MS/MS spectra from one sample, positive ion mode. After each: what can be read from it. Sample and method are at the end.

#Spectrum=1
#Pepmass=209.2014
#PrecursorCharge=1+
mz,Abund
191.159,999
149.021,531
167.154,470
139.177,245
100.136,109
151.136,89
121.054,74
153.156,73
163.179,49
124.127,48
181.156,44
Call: Mass differences fit C3H6 to 167.154. Fragments with one fitting formula: 167.154 C10H19N2+. Eluted at 14.9 min.

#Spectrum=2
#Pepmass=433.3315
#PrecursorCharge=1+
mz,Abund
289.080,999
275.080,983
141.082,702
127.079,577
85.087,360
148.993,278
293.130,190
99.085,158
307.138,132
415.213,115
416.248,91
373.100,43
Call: Composition C27H45O4+; not identified further. A better scan would help confirm this. Some main peaks are unassigned, so the spectrum may be mixed. Eluted at 14.9 min.

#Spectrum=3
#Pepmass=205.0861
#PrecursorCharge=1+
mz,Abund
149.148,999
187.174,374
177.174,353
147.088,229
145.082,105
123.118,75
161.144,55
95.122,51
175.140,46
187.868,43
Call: Composition C12H13O3+; not identified further. A better scan would help confirm this. Some main peaks are unassigned, so the spectrum may be mixed. Eluted at 14.9 min.

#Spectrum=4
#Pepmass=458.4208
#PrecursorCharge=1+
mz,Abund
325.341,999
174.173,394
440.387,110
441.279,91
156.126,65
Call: Composition C27H56NO4+; not identified further. A better scan would help confirm this. Eluted at 14.8 min.

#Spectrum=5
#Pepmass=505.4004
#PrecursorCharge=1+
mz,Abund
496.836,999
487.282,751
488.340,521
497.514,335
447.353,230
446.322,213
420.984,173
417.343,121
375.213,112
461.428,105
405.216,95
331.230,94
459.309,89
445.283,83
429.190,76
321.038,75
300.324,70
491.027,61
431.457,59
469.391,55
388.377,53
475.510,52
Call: Ion formula probably C30H53N2O4+. A better scan would help confirm this. Some main peaks are unassigned, so the spectrum may be mixed. Eluted at 14.8 min.

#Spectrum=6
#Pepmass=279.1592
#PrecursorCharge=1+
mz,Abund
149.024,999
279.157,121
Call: Tentatively Dibutyl phthalate, CCCCOC(=O)c1ccccc1C(=O)OCCCC or a related isomer (C16H22O4, [M+H]+). Eluted at 14.9 min.
Chance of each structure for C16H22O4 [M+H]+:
  51% Dibutyl phthalate, CCCCOC(=O)c1ccccc1C(=O)OCCCC
  6% Diisobutyl phthalate, CC(C)COC(=O)c1ccccc1C(=O)OCC(C)C
  5% Octyl hydrogen phthalate, CCCCCCCCOC(=O)c1ccccc1C(=O)O
  38% other
Assigned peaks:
  149.024: C8H5O3+
  279.157: precursor

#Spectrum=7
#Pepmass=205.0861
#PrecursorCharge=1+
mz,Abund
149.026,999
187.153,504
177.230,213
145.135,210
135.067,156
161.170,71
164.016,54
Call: Composition C12H13O3+; not identified further. A better scan would help confirm this. Some main peaks are unassigned, so the spectrum may be mixed. Eluted at 14.8 min.

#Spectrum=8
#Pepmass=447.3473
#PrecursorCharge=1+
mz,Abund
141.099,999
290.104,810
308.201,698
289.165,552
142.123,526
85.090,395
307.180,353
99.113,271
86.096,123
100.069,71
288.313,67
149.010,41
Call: Fragments with one fitting formula: 142.123 C8H16NO+, 86.096 C5H12N+. Eluted at 14.9 min.

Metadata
Instrument: LTQ Velos ETD
Study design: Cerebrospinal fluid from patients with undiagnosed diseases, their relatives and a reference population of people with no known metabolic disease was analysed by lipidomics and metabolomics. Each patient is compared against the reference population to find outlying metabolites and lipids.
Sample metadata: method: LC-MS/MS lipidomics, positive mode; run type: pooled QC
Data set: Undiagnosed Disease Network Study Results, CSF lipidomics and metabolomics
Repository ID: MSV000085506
